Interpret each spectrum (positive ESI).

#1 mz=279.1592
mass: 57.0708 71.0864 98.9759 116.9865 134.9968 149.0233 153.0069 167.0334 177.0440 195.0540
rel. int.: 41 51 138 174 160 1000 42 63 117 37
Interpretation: [M+H]+ of C16H22O4; best candidate, uncertain: MEHP, CCCCC(CC)COC(=O)c1ccccc1C(=O)O. Class: Benzene and substituted derivatives. Estimated probability 0.54. Elutes at 169 s.
Chance of each structure for C16H22O4 [M+H]+: MEHP, CCCCC(CC)COC(=O)c1ccccc1C(=O)O (54%) | Dibutyl phthalate, CCCCOC(=O)c1ccccc1C(=O)OCCCC (8%) | Octyl hydrogen phthalate, CCCCCCCCOC(=O)c1ccccc1C(=O)O (6%) | Diisobutyl phthalate, CC(C)COC(=O)c1ccccc1C(=O)OCC(C)C (4%) | none of these (28%)
Assigned peaks: 149.0233 C8H5O3+ | 71.0864 C5H11+ | 57.0708 C4H9+

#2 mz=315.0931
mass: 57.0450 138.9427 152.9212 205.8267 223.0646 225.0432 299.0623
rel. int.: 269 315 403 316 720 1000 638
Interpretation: Likely siloxane background ion. Estimated probability 0.95. Elutes at 169 s.

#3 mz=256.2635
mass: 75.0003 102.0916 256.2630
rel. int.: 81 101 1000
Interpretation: The ion is C16H34NO+. This scan alone may not settle the call. Estimated probability 0.98. Elutes at 176 s.
Chance of each structure for C16H33NO [M+H]+: Palmitamide, CCCCCCCCCCCCCCCC(N)=O (12%) | none of these (88%)
Assigned peaks: 256.2630 precursor | 102.0916 C5H12NO+

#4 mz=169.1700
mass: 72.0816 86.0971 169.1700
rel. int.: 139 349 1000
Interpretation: Ion C10H21N2+, likely [M+H]+ of C10H20N2; structure open. Estimated probability 0.84. The spectrum may be mixed. Elutes at 170 s.
Chance of each structure for C10H20N2 [M+H]+: 4-Piperidinopiperidine, C1CCN(C2CCNCC2)CC1 (10%) | none of these (90%)
Assigned peaks: 169.1700 precursor | 86.0971 C5H12N+ (loss of C5H9N) | 72.0816 C4H10N+ (loss of C6H11N)

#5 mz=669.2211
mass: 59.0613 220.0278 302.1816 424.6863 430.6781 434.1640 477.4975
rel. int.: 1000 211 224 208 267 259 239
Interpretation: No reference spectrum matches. Tentative formulas, best first: C38H34N2NaO8+ (63% of fragment height). Elutes at 168 s.

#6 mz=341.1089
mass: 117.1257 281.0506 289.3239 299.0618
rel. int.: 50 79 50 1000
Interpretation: Likely siloxane background ion. This scan alone may not settle the call. Estimated probability 0.93. Elutes at 176 s.

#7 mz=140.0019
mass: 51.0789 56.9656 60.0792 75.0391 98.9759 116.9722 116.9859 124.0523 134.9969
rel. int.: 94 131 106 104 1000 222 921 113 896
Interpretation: Likely inorganic or metal-containing ion. Estimated probability 0.80. The spectrum may be mixed. Elutes at 170 s.

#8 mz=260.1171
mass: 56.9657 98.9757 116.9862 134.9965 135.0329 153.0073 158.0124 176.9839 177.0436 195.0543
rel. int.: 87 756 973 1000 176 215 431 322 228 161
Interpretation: Probably not a sample metabolite as such: calcium adduct ion, CaC10H22NO4+. Estimated probability 0.93. Elutes at 176 s.

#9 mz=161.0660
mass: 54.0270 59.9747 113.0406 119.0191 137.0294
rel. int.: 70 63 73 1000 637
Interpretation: Probably not a sample metabolite as such: magnesium adduct ion, MgC5H13O4+. This scan alone may not settle the call. Estimated probability 0.79. Elutes at 176 s.

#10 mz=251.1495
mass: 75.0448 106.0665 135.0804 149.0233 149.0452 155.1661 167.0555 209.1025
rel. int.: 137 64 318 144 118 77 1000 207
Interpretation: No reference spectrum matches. No confident formula. The spectrum may be mixed. Elutes at 175 s.

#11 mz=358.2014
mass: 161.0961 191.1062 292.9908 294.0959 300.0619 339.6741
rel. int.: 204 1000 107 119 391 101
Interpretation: The ion is C21H28NO4+. This scan alone may not settle the call. Elutes at 175 s.

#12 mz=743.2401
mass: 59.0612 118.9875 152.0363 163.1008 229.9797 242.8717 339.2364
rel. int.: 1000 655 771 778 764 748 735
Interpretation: Best ion formula, uncertain: C33H43O19+. This scan alone may not settle the call. Some main peaks are unassigned, so the spectrum may be mixed. Elutes at 172 s.

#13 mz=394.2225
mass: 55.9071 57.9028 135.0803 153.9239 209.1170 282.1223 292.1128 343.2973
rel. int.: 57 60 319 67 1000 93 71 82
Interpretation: [M+NH4]+ of C21H28O6, probably Bisphenol A bis(2,3-dihydroxypropyl) ether, CC(C)(c1ccc(OCC(O)CO)cc1)c1ccc(OCC(O)CO)cc1. Estimated probability 0.85. Elutes at 172 s.
Chance of each structure for C21H28O6 [M+NH4]+: Bisphenol A bis(2,3-dihydroxypropyl) ether, CC(C)(c1ccc(OCC(O)CO)cc1)c1ccc(OCC(O)CO)cc1 (85%) | none of these (15%)
Assigned peaks: 209.1170 C12H17O3+ from *C(C)(C)c1ccc(OCC(O)CO)cc1 | 135.0803 C9H11O+

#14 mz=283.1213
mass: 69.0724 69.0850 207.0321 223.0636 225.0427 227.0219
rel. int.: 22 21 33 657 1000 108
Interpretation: Likely siloxane background ion. Estimated probability 0.95. Elutes at 176 s.

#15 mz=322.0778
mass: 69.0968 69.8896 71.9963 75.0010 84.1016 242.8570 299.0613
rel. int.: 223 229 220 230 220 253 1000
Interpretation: Likely siloxane background ion. This scan alone may not settle the call. Estimated probability 0.93. Elutes at 167 s.

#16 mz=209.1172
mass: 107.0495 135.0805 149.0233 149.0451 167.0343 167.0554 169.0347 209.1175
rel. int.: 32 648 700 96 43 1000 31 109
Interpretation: Best ion formula, uncertain: C12H17O3+. May be an in-source fragment. Some main peaks are unassigned, so the spectrum may be mixed. The spectrum may be mixed. Elutes at 168 s.

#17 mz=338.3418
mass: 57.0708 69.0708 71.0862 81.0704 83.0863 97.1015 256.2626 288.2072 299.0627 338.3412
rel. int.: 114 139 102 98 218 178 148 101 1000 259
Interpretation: The ion is C22H44NO+. Elutes at 172 s.

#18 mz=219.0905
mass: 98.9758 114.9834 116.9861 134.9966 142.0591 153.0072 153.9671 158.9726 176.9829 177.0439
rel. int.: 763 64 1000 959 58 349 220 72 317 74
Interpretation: Probably not a sample metabolite as such: calcium adduct ion, CaC8H19O4+. Estimated probability 0.91. Elutes at 172 s.

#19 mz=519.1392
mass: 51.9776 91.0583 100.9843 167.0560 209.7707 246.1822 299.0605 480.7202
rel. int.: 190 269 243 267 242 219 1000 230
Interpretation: Likely siloxane background ion. This scan alone may not settle the call. Estimated probability 0.93. Elutes at 172 s.

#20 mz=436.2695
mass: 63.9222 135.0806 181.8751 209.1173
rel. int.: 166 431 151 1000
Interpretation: Best ion formula, uncertain: C24H38NO6+. Estimated probability 0.77. Elutes at 168 s.
Assigned peaks: 209.1173 C12H17O3+ | 135.0806 C9H11O+

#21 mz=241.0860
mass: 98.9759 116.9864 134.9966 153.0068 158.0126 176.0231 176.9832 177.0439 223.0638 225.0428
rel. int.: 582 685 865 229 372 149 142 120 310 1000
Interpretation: Probably not a sample metabolite as such: calcium adduct ion, CaC9H17N2O3+. Estimated probability 0.76. The spectrum may be mixed. Elutes at 169 s.

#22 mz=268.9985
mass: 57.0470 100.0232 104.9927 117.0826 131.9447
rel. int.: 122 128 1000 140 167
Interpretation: Probably not a sample metabolite as such: salt cluster ion, C6H9O6Na4+. This scan alone may not settle the call. Estimated probability 0.95. The spectrum may be mixed. Elutes at 173 s.

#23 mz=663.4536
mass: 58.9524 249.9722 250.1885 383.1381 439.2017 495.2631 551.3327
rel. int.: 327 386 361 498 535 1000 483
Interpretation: The ion is C42H64O4P+. This scan alone may not settle the call. Elutes at 176 s.

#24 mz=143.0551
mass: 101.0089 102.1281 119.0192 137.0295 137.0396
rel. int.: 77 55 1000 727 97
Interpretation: Probably not a sample metabolite as such: magnesium adduct ion, MgC5H11O3+. Estimated probability 0.75. Elutes at 171 s.

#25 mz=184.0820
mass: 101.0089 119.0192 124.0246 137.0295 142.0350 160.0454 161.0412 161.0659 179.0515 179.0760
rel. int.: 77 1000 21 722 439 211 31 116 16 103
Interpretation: Probably not a sample metabolite as such: magnesium adduct ion, MgC7H14NO3+. Estimated probability 0.67. Elutes at 175 s.

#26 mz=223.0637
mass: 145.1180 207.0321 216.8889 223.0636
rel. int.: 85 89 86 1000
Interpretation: Best ion formula, uncertain: C9H19S3+. This scan alone may not settle the call. Elutes at 174 s.

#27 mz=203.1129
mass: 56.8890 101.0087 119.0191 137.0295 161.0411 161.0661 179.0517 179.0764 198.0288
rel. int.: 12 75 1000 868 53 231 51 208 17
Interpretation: Probably not a sample metabolite as such: magnesium adduct ion, MgC8H19O4+. Estimated probability 0.80. Elutes at 168 s.

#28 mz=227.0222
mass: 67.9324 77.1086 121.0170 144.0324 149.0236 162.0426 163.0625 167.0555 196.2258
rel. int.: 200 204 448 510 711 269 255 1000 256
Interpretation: Likely siloxane background ion. Estimated probability 0.95. The spectrum may be mixed. Elutes at 172 s.

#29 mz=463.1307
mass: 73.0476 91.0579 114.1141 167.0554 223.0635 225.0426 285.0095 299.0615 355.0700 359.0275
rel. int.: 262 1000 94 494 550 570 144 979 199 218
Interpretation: Best ion formula, uncertain: C23H22F3N2O3S+. Estimated probability 0.90. Elutes at 169 s.
Assigned peaks: 355.0700 C19H10F3N2O2+ | 299.0615 C16H13NO3S+• | 91.0579 C4H11S+

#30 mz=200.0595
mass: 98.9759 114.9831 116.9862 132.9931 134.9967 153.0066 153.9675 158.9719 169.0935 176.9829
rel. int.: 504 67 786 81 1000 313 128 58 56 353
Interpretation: Probably not a sample metabolite as such: calcium adduct ion, CaC8H13N2Na+. Estimated probability 0.68. Elutes at 168 s.

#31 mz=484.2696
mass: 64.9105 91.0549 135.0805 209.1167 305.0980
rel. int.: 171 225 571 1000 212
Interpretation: Best ion formula, uncertain: C28H38NO6+. Another ion of the same compound would help confirm this. Elutes at 175 s.

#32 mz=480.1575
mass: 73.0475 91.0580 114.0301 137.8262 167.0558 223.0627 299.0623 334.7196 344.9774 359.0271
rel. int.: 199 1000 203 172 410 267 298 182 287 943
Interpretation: Likely siloxane background ion. Estimated probability 0.95. Elutes at 173 s.

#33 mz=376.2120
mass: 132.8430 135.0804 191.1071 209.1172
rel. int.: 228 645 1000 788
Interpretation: [M+NH4]+ of C21H26O5, probably Bisphenol A (2,3-dihydroxypropyl) glycidyl ether, CC(C)(c1ccc(OCC(O)CO)cc1)c1ccc(OCC2CO2)cc1. Class: Benzene and substituted derivatives. Estimated probability 0.88. Elutes at 170 s.
Chance of each structure for C21H26O5 [M+NH4]+: Bisphenol A (2,3-dihydroxypropyl) glycidyl ether, CC(C)(c1ccc(OCC(O)CO)cc1)c1ccc(OCC2CO2)cc1 (88%) | none of these (12%)
Assigned peaks: 209.1172 C12H17O3+ from *C(C)(C)c1ccc(OCC(O)CO)cc1 | 191.1071 C12H15O2+ from *C(C)(C)c1ccc(OCC2CO2)cc1 | 135.0804 C9H11O+

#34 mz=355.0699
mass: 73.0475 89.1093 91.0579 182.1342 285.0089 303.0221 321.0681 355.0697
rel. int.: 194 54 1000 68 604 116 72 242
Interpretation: Likely siloxane background ion. Estimated probability 0.95. Elutes at 168 s.

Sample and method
Organism: Homo sapiens
Mass spectrometer: Thermo Scientific Q Exactive Orbitrap
Run details: clinical group: secondary progressive multiple sclerosis; time: 12 months after transplantation; method: lipidomics positive mode; material: cerebrospinal fluid; treatment: intracerebroventricular transplantation of allogeneic neural stem cells; time group: FU12
Study: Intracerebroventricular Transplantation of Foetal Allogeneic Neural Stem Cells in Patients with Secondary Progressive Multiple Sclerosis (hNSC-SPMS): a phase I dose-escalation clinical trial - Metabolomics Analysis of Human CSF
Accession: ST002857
